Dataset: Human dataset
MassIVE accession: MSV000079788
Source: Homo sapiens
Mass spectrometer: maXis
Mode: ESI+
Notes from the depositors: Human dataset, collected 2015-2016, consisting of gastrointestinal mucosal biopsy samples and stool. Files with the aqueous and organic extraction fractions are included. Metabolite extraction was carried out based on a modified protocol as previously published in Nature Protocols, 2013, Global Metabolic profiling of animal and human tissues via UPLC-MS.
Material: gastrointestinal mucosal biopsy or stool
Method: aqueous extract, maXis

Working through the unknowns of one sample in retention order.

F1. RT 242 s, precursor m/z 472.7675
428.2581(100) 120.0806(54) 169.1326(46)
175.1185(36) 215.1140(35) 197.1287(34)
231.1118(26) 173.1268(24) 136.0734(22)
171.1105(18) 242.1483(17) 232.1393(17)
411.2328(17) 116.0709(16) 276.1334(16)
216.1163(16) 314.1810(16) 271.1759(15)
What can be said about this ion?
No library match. No formula scored well. By mass alone: 116.0709 C5H10NO2+.

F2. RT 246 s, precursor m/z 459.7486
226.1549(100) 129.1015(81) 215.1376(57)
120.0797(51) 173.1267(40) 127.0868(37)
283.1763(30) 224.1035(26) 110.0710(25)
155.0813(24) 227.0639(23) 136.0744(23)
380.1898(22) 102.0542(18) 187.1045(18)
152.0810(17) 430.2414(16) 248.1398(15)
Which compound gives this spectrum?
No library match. No formula scored well. By mass alone: 102.0542 C4H8NO2+.

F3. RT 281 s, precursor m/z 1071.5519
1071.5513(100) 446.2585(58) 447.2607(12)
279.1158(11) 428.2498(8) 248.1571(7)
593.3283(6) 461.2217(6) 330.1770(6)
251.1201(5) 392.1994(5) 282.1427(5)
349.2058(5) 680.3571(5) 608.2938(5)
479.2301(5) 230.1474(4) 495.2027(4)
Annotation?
[M+H]+ of C51H78N10O13S; a weak lead is CSCCC(N)C(=O)NC(Cc1ccccc1)C(=O)NC(CC(C)C)C(=O)NC(CO)C(=O)NC(Cc1ccccc1)C(=O)N1CCCC1C(=O)NC(C(=O)NC(C(=O)NC(CCCCN)C(=O)O)C(C)O)C(C)O or something close to it.

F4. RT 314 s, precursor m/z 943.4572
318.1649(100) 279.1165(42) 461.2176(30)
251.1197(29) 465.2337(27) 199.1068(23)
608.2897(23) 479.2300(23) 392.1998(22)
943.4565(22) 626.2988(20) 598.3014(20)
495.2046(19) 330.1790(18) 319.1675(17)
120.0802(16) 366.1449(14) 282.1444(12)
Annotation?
Tentative composition C45H67N8O12S+.

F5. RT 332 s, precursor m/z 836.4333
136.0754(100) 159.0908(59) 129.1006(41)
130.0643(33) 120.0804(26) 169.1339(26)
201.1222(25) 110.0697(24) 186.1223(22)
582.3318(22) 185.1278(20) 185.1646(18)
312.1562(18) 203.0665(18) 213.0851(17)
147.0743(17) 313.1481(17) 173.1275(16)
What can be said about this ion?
Tentative composition C46H58N7O8+.
Fragment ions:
  213.0851 = C9H13N2O4+
  201.1222 = C9H17N2O3+
  186.1223 = C8H16N3O2+
  185.1646 = C10H21N2O+
  185.1278 = C9H17N2O2+
  173.1275 = C8H17N2O2+
  169.1339 = C9H17N2O+
  159.0908 = C10H11N2+
  136.0754 = C8H10NO+
  130.0643 = C9H8N+
  110.0697 = C5H8N3+

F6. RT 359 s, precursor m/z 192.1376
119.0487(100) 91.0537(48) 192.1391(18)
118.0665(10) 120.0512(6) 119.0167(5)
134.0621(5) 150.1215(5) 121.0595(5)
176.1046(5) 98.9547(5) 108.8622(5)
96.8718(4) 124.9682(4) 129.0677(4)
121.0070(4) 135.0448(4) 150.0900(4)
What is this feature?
Composition C12H18NO+; not identified further. A better scan would help confirm this.
Fragment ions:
  192.1391 = precursor
  176.1046 = C11H14NO+
  129.0677 = C10H9+
  119.0487 = C8H7O+
  118.0665 = C8H8N+
  91.0537 = C7H7+

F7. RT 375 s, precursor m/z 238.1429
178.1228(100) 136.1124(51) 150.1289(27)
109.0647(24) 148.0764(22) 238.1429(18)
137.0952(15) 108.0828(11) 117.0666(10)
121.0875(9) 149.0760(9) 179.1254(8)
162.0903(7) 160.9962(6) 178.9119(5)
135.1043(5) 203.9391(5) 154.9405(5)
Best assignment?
C13H20NO3+; most likely C13H19NO3 as [M+H]+. No structure assigned.
Fragment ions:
  238.1429 = precursor
  178.1228 = C11H16NO+
  162.0903 = C10H12NO+
  150.1289 = C10H16N+
  148.0764 = C9H10NO+
  137.0952 = C9H13O+
  136.1124 = C9H14N+
  109.0647 = C7H9O+

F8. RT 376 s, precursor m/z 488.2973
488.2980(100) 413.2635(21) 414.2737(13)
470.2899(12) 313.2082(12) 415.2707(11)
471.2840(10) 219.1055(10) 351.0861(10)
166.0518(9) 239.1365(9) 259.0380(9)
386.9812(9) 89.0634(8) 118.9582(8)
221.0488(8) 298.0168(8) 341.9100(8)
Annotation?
Composition C26H43NNaO6+; not identified further. A better scan would help confirm this.

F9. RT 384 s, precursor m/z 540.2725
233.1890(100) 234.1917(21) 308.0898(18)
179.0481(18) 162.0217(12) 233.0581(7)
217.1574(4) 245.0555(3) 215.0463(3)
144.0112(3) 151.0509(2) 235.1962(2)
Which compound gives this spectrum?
Tentative composition C26H42N3O7S+. Class: Carboxylic acids and derivatives.
Fragment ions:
  233.1890 = C16H25O+
  162.0217 = C5H8NO3S+

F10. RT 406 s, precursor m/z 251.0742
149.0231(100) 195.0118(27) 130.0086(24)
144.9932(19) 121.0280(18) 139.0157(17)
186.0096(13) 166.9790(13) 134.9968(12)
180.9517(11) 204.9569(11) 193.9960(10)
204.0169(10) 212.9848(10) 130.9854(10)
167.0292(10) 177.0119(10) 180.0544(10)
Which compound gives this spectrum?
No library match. Candidate ion formulas, none certain: C13H15O3S+, score 0.09. Mass differences fit C4H8 to 195.0118.

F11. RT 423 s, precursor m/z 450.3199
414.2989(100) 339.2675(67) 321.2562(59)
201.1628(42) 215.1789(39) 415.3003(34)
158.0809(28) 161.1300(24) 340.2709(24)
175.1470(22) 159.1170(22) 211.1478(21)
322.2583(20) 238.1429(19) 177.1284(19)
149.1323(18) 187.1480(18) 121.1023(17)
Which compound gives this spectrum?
Tentatively Glycoursodeoxycholic acid, CC(CCC(=O)NCC(=O)O)C1CCC2C3C(O)CC4CC(O)CCC4(C)C3CCC12C (C26H43NO5, [M+H]+).
Fragment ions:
  414.2989 = C26H40NO3+
  339.2675 = C24H35O+
  321.2562 = C24H33+
  238.1429 = C13H20NO3+
  215.1789 = C16H23+
  211.1478 = C16H19+
  201.1628 = C15H21+
  187.1480 = C14H19+
  177.1284 = C12H17O+
  175.1470 = C13H19+
  159.1170 = C12H15+
  158.0809 = C7H12NO3+
  149.1323 = C11H17+
  121.1023 = C9H13+
Ranked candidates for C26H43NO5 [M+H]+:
  68% Glycoursodeoxycholic acid, CC(CCC(=O)NCC(=O)O)C1CCC2C3C(O)CC4CC(O)CCC4(C)C3CCC12C
  3% glycodeoxycholic acid, CC(CCC(=O)NCC(=O)O)C1CCC2C3CCC4CC(O)CCC4(C)C3CC(O)C12C
  29% other

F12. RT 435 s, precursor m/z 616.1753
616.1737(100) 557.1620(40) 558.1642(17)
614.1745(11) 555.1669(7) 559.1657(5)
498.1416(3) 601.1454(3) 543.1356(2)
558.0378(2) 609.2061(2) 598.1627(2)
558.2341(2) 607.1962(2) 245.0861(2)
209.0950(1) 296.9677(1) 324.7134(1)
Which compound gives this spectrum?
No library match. Candidate ion formulas, none certain: C28H30N3O13+, score 0.21.

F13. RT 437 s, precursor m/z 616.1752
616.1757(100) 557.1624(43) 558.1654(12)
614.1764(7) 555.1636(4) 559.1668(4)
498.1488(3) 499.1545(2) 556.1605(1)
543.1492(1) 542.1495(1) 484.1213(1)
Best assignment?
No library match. Candidate ion formulas, none certain: C28H30N3O13+, score 0.29.

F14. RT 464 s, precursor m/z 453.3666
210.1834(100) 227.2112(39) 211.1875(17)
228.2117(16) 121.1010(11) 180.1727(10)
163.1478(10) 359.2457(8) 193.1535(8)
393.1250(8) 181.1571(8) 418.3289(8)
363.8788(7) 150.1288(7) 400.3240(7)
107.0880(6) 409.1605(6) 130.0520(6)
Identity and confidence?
Tentative composition C26H49N2O4+. A better scan would help confirm this.
Fragment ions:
  418.3289 = C26H44NO3+
  400.3240 = C26H42NO2+
  227.2112 = C13H27N2O+
  210.1834 = C13H24NO+
  193.1535 = C8H21N2O3+
  181.1571 = C12H21O+
  180.1727 = C12H22N+
  163.1478 = C12H19+
  150.1288 = C10H16N+
  121.1010 = C9H13+

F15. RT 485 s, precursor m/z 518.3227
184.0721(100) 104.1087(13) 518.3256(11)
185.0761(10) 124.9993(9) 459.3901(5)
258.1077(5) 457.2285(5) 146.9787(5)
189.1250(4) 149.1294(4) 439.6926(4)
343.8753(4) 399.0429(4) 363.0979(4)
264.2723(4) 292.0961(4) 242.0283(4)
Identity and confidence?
Tentatively the lipid LPC 18:3 (C26H48NO7P, [M+H]+).
Fragment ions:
  518.3256 = precursor
  258.1077 = C8H21NO6P+
  189.1250 = C13H17O+
  184.0721 = C5H15NO4P+
  124.9993 = C2H6O4P+
